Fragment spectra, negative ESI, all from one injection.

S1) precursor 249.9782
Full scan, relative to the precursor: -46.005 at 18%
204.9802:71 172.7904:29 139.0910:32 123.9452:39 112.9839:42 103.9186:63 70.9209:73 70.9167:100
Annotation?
Reads as inorganic or metal-containing ion. Retention time: 6.2 min. CE 21.5.

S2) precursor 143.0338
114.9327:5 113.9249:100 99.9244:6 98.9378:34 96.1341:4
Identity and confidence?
Reads as inorganic or metal-containing ion. The spectrum may be mixed. Retention time: 6.2 min. CE 21.5.

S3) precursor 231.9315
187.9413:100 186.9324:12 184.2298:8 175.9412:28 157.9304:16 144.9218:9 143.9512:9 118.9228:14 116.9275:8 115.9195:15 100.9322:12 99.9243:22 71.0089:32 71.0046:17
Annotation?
Reads as inorganic or metal-containing ion. Retention time: 6.3 min. CE 21.5.

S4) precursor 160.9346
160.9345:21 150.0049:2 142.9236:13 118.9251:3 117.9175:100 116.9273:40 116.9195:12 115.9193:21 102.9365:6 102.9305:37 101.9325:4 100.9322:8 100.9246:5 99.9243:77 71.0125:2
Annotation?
Reads as inorganic or metal-containing ion. The spectrum may be mixed. Retention time: 6.3 min. CE 21.5.

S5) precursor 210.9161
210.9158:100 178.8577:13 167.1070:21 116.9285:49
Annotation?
Reads as inorganic or metal-containing ion. Retention time: 6.3 min. CE 21.5.

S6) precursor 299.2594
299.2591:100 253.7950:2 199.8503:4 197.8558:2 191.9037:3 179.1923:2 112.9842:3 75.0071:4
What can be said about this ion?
Ion C18H35O3-, likely [M-H]- of C18H36O3; structure open. Retention time: 6.3 min. CE 21.5.

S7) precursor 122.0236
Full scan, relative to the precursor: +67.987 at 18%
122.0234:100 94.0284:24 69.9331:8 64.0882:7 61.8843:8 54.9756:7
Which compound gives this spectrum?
Reads as inorganic or metal-containing ion. A better scan would help confirm this. Retention time: 6.3 min. CE 21.5.

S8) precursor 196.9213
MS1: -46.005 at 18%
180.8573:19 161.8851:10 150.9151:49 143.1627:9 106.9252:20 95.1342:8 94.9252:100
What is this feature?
Reads as inorganic or metal-containing ion. A better scan would help confirm this. Retention time: 6.3 min. CE 21.5.

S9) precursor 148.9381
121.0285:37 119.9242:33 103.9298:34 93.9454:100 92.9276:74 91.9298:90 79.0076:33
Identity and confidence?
Reads as inorganic or metal-containing ion. The spectrum may be mixed. Retention time: 6.3 min. CE 21.5.

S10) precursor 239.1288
239.1287:43[C13H19O4- (precursor)] 223.0281:14 221.1187:8[C13H17O3- (H2O lost)] 202.1372:7 195.1730:8 195.1386:100[C12H19O2- (CO2 lost)] 179.8788:7 154.0630:14[C8H10O3-•] 112.9841:10
Identity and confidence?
Ion C13H19O4-, likely [M-H]- of C13H20O4; structure open. A better scan would help confirm this. Retention time: 6.3 min. CE 21.5.
Candidates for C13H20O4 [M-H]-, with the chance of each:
- CC(C)CC(=O)C1=C(O)C(CC(C)C)OC1=O: 6%
- CC(C)(C)C(=O)C1(O)OC(=O)C=C1C(C)(C)C (in silico): 6%
- none of these: 88%

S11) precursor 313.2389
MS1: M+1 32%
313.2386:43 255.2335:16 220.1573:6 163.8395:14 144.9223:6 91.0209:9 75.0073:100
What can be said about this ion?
Ion C18H33O4-, likely [M-H]- of C18H34O4; structure open. Retention time: 6.3 min. CE 21.5.

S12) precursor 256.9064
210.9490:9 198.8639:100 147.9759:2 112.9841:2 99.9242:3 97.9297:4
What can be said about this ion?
Reads as inorganic or metal-containing ion. A better scan would help confirm this. Retention time: 6.3 min. CE 21.5.

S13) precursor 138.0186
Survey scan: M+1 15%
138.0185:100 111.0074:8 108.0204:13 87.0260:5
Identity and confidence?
Reads as inorganic or metal-containing ion. A better scan would help confirm this. Retention time: 6.3 min. CE 21.5.

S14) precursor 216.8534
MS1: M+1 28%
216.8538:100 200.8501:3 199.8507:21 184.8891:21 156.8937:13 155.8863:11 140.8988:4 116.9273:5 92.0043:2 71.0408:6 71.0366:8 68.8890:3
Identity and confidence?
Reads as inorganic or metal-containing ion. Retention time: 6.3 min. CE 21.5.

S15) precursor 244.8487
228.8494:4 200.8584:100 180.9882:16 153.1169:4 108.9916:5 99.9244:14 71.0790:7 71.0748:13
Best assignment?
Reads as inorganic or metal-containing ion. A better scan would help confirm this. Retention time: 6.3 min. CE 21.5.

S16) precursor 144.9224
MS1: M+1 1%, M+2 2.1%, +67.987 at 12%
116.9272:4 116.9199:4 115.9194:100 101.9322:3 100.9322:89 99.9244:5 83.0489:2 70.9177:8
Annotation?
Reads as inorganic or metal-containing ion. Retention time: 6.3 min. CE 21.5.

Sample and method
Sample origin: Solanum lycopersicum
Acquired on: Thermo Q Exactive Plus Orbitrap
Study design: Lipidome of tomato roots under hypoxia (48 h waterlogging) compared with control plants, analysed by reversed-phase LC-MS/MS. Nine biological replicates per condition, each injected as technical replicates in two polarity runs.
Method: C30 reversed phase, negative mode
Material: roots
Treatment: hypoxia (48 h waterlogging)
Extract: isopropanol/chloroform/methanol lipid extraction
Strain: Moneymaker
Data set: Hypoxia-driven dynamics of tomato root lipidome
